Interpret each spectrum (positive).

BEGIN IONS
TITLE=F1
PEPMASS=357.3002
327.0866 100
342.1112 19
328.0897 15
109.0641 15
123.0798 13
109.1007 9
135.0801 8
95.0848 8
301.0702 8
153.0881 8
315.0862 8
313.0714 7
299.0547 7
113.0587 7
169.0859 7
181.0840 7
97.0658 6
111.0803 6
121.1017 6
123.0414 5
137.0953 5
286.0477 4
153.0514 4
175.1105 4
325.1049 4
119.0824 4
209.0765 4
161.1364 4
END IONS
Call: Best ion formula, uncertain: C21H41O4+. Some main peaks are unassigned, so the spectrum may be mixed. Retention 5.0 min.

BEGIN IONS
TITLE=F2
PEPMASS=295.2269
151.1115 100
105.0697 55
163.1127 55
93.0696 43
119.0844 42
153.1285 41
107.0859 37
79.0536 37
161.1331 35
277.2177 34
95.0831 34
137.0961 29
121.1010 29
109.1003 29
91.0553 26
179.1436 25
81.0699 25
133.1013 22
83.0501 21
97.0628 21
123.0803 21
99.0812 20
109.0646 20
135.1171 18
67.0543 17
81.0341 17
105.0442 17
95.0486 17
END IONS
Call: Ion C18H31O3+, likely [M+H]+ of C18H30O3; structure open. Retention 5.2 min.

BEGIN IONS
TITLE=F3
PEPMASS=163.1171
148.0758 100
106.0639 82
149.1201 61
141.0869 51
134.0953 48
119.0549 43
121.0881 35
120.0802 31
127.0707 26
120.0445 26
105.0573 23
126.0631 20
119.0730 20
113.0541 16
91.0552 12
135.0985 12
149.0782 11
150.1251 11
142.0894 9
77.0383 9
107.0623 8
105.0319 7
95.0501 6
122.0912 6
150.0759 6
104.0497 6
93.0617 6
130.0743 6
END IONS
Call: No formula scored well. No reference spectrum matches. Retention 5.2 min.

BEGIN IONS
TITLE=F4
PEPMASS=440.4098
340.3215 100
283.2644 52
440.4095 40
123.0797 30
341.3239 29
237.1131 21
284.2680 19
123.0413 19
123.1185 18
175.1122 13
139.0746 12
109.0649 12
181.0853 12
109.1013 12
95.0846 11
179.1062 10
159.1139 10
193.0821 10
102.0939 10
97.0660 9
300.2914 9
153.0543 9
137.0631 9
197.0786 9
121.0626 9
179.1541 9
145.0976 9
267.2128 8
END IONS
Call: Best ion formula, uncertain: C27H54NO3+. Retention 5.3 min.

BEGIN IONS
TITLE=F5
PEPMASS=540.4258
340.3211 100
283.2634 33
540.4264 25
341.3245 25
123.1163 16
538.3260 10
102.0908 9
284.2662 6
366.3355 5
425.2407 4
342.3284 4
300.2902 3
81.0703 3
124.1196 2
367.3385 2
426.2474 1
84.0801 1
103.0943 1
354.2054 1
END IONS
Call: Ion C31H58NO6+, likely [M+H]+ of C31H57NO6; structure open. Likely class: Fatty Acyls. Retention 5.3 min.
Ranked candidates for C31H57NO6 [M+H]+: CCCCCCCCCCCCCCCC(=O)OCCN1C(C)(C)CC(OC(=O)CCC(=O)O)CC1(C)C (in silico): 0.23 | other: 0.77

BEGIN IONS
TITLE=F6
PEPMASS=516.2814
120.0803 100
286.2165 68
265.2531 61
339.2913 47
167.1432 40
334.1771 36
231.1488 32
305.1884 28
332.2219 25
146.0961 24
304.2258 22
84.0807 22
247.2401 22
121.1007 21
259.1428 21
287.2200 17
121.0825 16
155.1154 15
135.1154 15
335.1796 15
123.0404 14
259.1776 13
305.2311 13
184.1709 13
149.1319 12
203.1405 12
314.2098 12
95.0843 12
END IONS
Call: Ion C26H38N5O6+, likely [M+H]+ of C26H37N5O6; structure open. A better scan would help confirm this. Retention 5.3 min.

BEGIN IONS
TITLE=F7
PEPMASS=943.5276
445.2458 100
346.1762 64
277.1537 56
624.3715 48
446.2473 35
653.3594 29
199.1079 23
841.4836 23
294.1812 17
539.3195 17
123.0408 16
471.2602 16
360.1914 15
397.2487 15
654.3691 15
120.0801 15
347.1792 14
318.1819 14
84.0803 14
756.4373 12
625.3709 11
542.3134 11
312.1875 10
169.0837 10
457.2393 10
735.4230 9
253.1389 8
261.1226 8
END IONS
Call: Low-mass fragments fit 120.0801 C8H10N+, 84.0803 C5H10N+. No formula scored well. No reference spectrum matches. Retention 5.4 min.

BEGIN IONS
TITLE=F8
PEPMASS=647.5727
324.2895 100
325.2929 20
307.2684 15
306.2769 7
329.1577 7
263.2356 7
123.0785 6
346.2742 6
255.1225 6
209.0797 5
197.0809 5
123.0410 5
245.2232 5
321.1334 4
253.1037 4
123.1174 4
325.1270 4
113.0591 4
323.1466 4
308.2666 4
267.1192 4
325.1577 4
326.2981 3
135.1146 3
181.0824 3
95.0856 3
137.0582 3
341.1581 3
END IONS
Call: Likely the lipid NAE 18:2 (C20H37NO2, [2M+H]+). Another ion of the same compound would help confirm this. Retention 5.5 min.

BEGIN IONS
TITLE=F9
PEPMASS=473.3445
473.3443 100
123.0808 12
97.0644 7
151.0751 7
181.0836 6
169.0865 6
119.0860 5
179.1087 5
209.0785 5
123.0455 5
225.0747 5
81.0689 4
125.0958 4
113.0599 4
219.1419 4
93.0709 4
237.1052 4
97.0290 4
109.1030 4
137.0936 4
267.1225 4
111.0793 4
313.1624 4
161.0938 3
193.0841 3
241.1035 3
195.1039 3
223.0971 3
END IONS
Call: Ion C24H50NaO7+, likely [M+Na]+ of C24H50O7; structure open. Another ion of the same compound would help confirm this. Retention 5.6 min.

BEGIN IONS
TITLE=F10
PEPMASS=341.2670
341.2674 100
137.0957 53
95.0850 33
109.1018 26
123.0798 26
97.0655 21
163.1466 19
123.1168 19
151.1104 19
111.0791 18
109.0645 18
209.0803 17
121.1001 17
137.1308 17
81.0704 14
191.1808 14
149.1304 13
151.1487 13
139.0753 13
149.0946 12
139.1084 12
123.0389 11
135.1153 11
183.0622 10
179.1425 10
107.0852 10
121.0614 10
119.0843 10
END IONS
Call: Best ion formula, uncertain: C20H37O4+. A better scan would help confirm this. Retention 5.6 min.

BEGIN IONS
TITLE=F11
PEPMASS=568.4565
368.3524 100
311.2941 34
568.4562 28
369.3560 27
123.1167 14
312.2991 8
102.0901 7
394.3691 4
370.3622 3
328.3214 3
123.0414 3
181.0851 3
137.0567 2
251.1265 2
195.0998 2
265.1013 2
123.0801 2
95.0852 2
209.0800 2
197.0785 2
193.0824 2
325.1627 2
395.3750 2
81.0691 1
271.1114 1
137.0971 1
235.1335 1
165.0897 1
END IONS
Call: Ion C33H62NO6+, likely [M+H]+ of C33H61NO6; structure open. Retention 5.6 min.
Ranked candidates for C33H61NO6 [M+H]+: CCCCCCCCCCCCCCCCCC(=O)OCCN1C(C)(C)CC(OC(=O)CCC(=O)O)CC1(C)C (in silico): 0.21 | other: 0.79

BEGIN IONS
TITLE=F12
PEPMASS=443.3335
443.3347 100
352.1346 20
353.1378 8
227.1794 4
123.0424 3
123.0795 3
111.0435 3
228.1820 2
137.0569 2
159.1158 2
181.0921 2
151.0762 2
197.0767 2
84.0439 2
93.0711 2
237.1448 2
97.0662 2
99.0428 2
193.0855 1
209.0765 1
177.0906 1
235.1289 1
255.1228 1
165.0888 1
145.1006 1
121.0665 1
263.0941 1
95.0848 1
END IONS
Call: Best ion formula, uncertain: C23H48NaO6+. Another ion of the same compound would help confirm this. Retention 5.7 min.

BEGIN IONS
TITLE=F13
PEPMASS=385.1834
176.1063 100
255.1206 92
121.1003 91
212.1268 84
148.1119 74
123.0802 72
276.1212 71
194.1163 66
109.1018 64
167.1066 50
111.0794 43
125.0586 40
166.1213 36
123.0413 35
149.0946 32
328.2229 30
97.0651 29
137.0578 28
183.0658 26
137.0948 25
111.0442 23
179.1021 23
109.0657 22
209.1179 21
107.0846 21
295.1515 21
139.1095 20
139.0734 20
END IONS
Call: Low-mass fragments fit 148.1119 C10H14N+, 121.1003 C9H13+, 97.0651 C6H9O+. No formula scored well. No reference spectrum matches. Retention 5.7 min.

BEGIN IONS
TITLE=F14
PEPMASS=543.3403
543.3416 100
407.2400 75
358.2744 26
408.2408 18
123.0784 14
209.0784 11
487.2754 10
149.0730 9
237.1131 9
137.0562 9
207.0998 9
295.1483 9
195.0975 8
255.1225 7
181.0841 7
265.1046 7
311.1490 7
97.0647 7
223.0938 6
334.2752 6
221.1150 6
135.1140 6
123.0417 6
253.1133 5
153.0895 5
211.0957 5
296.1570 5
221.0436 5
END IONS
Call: Losses from the precursor: C4H8 to 487.2754. Low-mass fragments fit 97.0647 C6H9O+. No formula scored well. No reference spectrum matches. Retention 5.8 min.

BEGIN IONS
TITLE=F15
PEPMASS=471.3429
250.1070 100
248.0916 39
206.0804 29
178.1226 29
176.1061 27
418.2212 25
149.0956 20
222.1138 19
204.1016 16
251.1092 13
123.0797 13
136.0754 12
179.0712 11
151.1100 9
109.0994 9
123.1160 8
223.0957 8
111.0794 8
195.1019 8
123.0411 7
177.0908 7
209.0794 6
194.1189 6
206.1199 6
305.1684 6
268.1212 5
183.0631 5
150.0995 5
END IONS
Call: Best ion formula, uncertain: C25H47N2O6+. Another ion of the same compound would help confirm this. Retention 5.9 min.

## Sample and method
Organism: Engyodontium album
Mass spectrometer: impact HD
Preparation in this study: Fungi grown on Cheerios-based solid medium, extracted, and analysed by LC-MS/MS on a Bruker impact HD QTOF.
Material: fungal culture extract
Medium: Cheerios-based medium
Project: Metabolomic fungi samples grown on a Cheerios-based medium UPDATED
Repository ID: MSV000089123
